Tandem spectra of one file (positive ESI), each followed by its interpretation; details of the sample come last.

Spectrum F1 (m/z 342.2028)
118.0864[951] (C5H12NO2+), 119.0897[40], 129.0660[161] (C5H9N2O2+), 132.1020[220] (C6H14NO2+), 182.0450[76] (C8H8NO4+), 183.1129[130] (C9H15N2O2+), 183.1494[388] (C10H19N2O+), 184.0970[45] (C9H14NO3+), 193.0972[79] (C10H13N2O2+), 197.1286[1000] (C10H17N2O2+), 198.1320[57], 211.1080[204] (C10H15N2O3+), 211.1442[156] (C11H19N2O2+), 212.0919[57] (C10H14NO4+), 225.1236[85] (C11H17N2O3+), 229.1553[51] (C11H21N2O3+), 245.1863[78] (C12H25N2O3+ loss of C4H3NO2), 268.1183[92] (C13H18NO5+ loss of C3H10N2), 296.1135[133], 314.1241[80], 324.1234[600], 325.1269[87]
Call: C16H28N3O5+; most likely C16H27N3O5 as [M+H]+. No structure assigned. Estimated probability 0.80. Elutes at 3.4 min.

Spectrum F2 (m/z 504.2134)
102.0551[67] (C4H8NO2+), 105.0699[23], 120.0809[563], 132.0809[599] (C9H10N+), 133.0842[21], 134.0965[90] (C9H12N+), 136.0758[235] (C8H10NO+), 148.0758[431] (C9H10NO+), 149.0789[30], 150.0916[190] (C9H12NO+), 166.0865[46] (C9H12NO2+), 182.0811[21], 194.0813[41] (C10H12NO3+), 211.1080[162] (C10H15N2O3+), 238.1230[66] (C16H16NO+), 267.1495[557] (C17H19N2O+), 268.1528[64], 295.1445[1000] (C18H19N2O2+), 296.1481[118], 323.1398[79] (C19H19N2O3+), 341.1500[165] (C19H21N2O4+), 342.1530[25]
Call: Tentative composition C28H30N3O6+. Estimated probability 0.55. Elutes at 3.4 min.
Chance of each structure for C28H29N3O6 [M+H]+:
- NC(Cc1ccc(O)cc1)C(=O)N1Cc2ccccc2CC1C(=O)NC(Cc1ccc(O)cc1)C(=O)O, p=0.12
- none of these, p=0.88

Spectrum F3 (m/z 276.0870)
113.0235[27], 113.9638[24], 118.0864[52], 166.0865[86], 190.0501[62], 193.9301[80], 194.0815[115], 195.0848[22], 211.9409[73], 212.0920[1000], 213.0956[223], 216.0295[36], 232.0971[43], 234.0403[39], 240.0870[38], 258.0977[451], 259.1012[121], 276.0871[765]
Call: The ion is C14H14NO5+. Another ion of the same compound would help confirm this. Elutes at 3.5 min.

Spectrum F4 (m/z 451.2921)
149.0746[44], 167.1545[1000] (C10H19N2+), 168.1578[50], 195.1494[707] (C11H19N2O+), 196.1528[46], 223.1445[823] (C12H19N2O2+), 224.1480[66], 241.1550[307] (C12H21N2O3+), 354.2392[27], 359.1608[41]
Call: Tentative composition C23H39N4O5+. Estimated probability 0.73. Elutes at 3.5 min.

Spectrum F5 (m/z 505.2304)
102.0551[462] (C4H8NO2+), 120.0809[372], 136.0759[57] (C8H10NO+), 141.1025[65] (C7H13N2O+), 148.0605[25], 166.0865[194] (C9H12NO2+), 183.1493[24], 211.1080[865] (C10H15N2O3+), 212.1115[46], 229.1550[1000] (C11H21N2O3+), 230.1588[49], 231.1129[29], 249.1602[99] (C14H21N2O2+), 277.1189[94] (C14H17N2O4+), 312.1557[43] (C14H22N3O5+), 340.1505[47] (C15H22N3O6+)
Call: Tentative composition C24H33N4O8+. Estimated probability 0.52. Elutes at 3.5 min.

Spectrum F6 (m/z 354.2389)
120.0809[238], 167.1545[1000] (C10H19N2+), 168.1579[67], 190.1228[57] (C12H16NO+), 195.1494[934] (C11H19N2O+), 196.1526[46], 223.1084[110] (C11H15N2O3+), 223.1444[991] (C12H19N2O2+), 224.1479[92], 228.0107[53], 237.1235[69] (C12H17N2O3+), 241.1547[85] (C12H21N2O3+), 257.1863[597] (C13H25N2O3+ loss of C5H7NO), 258.1897[43], 292.1545[230], 294.0799[32], 308.1667[44], 308.9006[74], 309.0988[56], 326.2081[47] (C16H28N3O4+ loss of C2H4), 336.1267[32], 354.2391[363] (C18H32N3O4+ precursor)
Call: C18H32N3O4+; most likely C18H31N3O4 as [M+H]+. No structure assigned. Class: Carboxylic acids and derivatives. Estimated probability 0.90. Elutes at 3.6 min.

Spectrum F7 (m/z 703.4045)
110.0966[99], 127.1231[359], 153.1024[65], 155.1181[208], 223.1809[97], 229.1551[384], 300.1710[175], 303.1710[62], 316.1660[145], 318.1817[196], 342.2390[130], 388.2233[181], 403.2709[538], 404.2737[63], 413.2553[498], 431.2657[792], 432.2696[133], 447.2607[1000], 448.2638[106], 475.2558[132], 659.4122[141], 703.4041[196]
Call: By mass alone: 155.1181 C8H15N2O+, 153.1024 C8H13N2O+, 127.1231 C7H15N2+, 110.0966 C7H12N+. No formula scored well. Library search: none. Elutes at 3.4 min.

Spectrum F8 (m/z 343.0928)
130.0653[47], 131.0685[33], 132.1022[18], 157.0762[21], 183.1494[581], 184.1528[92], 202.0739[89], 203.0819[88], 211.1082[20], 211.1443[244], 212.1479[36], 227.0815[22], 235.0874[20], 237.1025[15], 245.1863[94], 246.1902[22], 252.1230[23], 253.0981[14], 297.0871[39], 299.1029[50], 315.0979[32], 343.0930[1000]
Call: Tentative composition C17H15N2O6+. A better scan would help confirm this. Elutes at 3.6 min.

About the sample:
Sample origin: Bacillus sp. OV752
Acquired on: Q Exactive
Method: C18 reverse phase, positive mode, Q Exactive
Strain: Bacillus sp. OV752
Extract: methanol-water (1:1)
Medium: R2A
Material: culture supernatant
Project: Populus trees 153 microbial isolates
Keywords: Populus tree, Plant-microbiome
